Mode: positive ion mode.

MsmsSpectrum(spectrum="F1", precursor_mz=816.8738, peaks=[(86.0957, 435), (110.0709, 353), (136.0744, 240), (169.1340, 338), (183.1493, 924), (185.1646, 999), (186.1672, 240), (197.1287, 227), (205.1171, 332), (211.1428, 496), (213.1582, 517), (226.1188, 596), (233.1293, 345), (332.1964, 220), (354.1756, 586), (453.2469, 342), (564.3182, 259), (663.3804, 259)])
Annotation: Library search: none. No confident formula. Fragments with one fitting formula: 86.0957 C5H12N+. Elutes at 4.6 min.

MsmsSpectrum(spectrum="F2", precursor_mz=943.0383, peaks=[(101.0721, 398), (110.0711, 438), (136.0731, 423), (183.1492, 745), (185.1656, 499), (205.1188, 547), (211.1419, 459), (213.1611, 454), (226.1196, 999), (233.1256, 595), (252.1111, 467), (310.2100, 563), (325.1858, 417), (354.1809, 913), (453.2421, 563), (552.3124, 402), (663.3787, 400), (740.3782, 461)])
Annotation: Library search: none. No confident formula. Fragments with one fitting formula: 101.0721 C4H9N2O+. Elutes at 4.6 min.

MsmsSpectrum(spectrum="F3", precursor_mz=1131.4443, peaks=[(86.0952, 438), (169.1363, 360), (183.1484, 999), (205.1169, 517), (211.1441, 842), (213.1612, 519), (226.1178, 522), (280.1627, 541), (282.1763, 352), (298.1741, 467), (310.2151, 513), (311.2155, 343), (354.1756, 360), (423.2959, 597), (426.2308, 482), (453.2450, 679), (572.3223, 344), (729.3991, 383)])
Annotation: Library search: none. No confident formula. Fragments with one fitting formula: 86.0952 C5H12N+. Elutes at 4.6 min.

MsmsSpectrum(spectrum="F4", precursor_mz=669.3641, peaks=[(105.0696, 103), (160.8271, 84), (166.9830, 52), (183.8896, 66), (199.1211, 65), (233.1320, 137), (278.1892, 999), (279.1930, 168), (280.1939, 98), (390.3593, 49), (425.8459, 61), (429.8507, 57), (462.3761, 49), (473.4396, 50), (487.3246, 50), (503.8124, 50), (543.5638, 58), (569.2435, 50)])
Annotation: Ion formula probably C42H50N2NaO4+. This scan alone may not settle the call. (p = 0.88). Elutes at 4.7 min.
Peak formulas, by exact mass: 105.0696 = C8H9+ | 569.2435 = C35H34N2NaO4+ (loss of C7H16)
Ranked candidates for C21H25NO2 [2M+Na]+: CN(C)CCCC1(OC=O)c2ccccc2CCc2ccccc21 (in silico) 0.12 | something else 0.88

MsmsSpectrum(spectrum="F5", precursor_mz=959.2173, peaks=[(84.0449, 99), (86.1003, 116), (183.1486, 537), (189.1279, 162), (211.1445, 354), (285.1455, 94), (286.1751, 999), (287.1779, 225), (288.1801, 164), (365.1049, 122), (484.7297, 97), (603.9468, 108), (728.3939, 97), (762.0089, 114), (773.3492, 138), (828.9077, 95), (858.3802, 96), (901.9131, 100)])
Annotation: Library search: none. No confident formula. Fragments with one fitting formula: 84.0449 C4H6NO+. Elutes at 3.6 min.

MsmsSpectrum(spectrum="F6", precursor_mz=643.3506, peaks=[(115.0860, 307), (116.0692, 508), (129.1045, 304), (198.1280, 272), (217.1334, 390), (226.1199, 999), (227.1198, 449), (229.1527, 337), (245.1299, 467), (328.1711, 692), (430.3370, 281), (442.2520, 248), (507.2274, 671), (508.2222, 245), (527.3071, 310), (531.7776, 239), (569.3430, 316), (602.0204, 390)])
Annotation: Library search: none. No confident formula. Fragments with one fitting formula: 116.0692 C5H10NO2+, 115.0860 C5H11N2O+. Elutes at 4.4 min.

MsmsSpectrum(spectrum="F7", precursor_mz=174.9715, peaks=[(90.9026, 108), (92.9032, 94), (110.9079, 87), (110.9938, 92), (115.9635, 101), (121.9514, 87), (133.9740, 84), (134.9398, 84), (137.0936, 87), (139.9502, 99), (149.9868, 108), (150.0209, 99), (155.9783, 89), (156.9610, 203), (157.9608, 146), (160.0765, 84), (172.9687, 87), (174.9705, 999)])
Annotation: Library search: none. No confident formula. Neutral losses: H2O to 156.9610. Elutes at 3.6 min.

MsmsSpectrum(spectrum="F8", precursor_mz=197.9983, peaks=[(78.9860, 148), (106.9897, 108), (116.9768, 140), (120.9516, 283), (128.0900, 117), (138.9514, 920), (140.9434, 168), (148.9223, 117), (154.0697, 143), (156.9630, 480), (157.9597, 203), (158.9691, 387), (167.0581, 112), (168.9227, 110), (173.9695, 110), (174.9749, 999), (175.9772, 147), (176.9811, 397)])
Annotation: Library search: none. No confident formula. Elutes at 3.6 min.

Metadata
Organism: Homo sapiens
MS platform: maXis
Preparation in this study: Breast milk extracted with different solvents; C18 reversed-phase UHPLC, Bruker maXis Impact, positive mode LC-MS/MS.
Material: breast milk
Method: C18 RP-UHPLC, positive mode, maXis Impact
Title: Breast Milk metabolomics - Solvent Screen
